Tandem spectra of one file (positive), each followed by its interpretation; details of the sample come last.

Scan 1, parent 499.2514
peak_list = [(121.0637,0.11),(123.0420,0.37),(137.0580,0.16),(139.0757,0.09,"C8H11O2+"),(165.0533,0.09),(181.0842,0.13),(195.0870,1.00),(209.0784,0.09),(255.1224,0.17),(369.1889,0.11,"C17H30NaO7+ (loss of C6H10O3)")]
Assignment: Ion formula probably C23H40NaO10+. Observed at 8.1 min.

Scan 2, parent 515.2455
peak_list = [(121.0633,0.16),(123.0414,0.59),(137.0580,0.23),(181.0839,0.37),(195.0891,1.00),(197.0744,0.23),(211.0950,0.19,"C9H13N3O3+•"),(237.1084,0.30),(255.1201,0.38),(311.1491,0.16,"C16H23O6+")]
Assignment: Ion formula probably C21H35N6O9+. This spectrum alone may not be enough to confirm it. Observed at 8.3 min.

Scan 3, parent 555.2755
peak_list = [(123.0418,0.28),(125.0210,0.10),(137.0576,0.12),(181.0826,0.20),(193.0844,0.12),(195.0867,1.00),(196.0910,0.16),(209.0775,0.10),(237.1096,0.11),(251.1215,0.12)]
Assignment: Likely siloxane background ion. This scan alone may not settle the call. Observed at 8.3 min.

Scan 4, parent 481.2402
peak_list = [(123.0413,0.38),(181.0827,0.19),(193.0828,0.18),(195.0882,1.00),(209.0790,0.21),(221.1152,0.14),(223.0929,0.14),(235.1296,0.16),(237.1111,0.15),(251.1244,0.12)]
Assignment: Formula: undetermined. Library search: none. Observed at 8.4 min.

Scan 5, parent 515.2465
peak_list = [(123.0416,0.72),(137.0568,0.51),(181.0828,0.48),(183.0621,0.19),(195.0897,1.00),(197.0779,0.21),(237.1098,0.30),(255.1226,0.29),(267.1190,0.25),(325.1596,0.21,"C12H25N2O8+ (loss of C9H10N4O)")]
Assignment: Ion formula probably C21H35N6O9+. This spectrum alone may not be enough to confirm it. Observed at 8.8 min.

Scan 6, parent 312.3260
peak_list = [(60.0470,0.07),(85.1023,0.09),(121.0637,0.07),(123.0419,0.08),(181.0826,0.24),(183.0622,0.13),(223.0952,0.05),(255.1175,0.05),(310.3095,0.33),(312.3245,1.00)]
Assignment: Ion formula probably C20H42NO+. This spectrum alone may not be enough to confirm it. Observed at 9.0 min.

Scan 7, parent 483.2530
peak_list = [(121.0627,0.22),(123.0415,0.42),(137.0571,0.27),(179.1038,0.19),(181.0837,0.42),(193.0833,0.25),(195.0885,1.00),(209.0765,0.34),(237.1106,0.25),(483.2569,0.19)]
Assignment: Formula: undetermined. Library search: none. Observed at 9.0 min.

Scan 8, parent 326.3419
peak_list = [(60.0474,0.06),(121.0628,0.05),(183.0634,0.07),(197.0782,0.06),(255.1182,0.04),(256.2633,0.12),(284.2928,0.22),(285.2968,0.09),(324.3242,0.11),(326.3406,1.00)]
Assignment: Ion formula probably C21H44NO+. This scan alone may not settle the call. Observed at 9.1 min.

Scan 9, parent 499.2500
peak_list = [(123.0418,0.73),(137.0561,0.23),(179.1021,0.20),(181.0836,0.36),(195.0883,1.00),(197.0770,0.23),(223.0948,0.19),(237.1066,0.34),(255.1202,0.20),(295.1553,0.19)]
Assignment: Formula: undetermined. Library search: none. Observed at 9.1 min.

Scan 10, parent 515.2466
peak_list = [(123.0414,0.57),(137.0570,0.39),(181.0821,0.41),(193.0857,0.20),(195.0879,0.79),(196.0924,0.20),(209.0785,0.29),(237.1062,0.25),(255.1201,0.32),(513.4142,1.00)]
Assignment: Ion formula probably C21H35N6O9+. This spectrum alone may not be enough to confirm it. Observed at 9.3 min.

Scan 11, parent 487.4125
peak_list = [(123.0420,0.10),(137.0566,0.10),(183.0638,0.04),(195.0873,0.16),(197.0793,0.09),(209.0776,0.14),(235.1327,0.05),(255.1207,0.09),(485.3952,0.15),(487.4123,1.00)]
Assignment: Ion formula probably C32H55O3+. This scan alone may not settle the call. Observed at 9.4 min.

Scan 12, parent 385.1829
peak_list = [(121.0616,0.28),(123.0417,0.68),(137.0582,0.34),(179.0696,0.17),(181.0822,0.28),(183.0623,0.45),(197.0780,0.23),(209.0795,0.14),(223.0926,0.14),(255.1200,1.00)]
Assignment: Ion formula probably C17H30NaO8+. Observed at 9.4 min.

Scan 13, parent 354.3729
peak_list = [(121.0624,0.02),(123.0407,0.02),(223.0931,0.02),(284.2943,0.41,"C18H38NO+ (loss of C5H10)"),(285.2963,0.07),(354.3734,1.00,"C23H48NO+ precursor")]
Assignment: Tentatively amylamine-C18:0, CCCCCCCCCCCCCCCCCC(=O)NCCCCC or a related isomer (C23H47NO, [M+H]+). This scan alone may not settle the call. Observed at 9.5 min.

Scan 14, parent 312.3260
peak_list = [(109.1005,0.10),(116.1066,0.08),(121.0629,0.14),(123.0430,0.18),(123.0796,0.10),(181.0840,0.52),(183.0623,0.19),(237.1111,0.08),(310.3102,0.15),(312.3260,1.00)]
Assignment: C20H42NO+; most likely C20H41NO as [M+H]+. No structure assigned. Observed at 9.5 min.

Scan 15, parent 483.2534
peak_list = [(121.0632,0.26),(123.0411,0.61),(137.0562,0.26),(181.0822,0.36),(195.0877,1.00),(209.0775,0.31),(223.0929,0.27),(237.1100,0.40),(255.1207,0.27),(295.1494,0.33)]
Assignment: Formula: undetermined. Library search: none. Observed at 9.6 min.

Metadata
MS platform: maXis
Run details: run type: blank
Data set: Rat Pelvic Floor Muscles Test Dataset Upload 2
MassIVE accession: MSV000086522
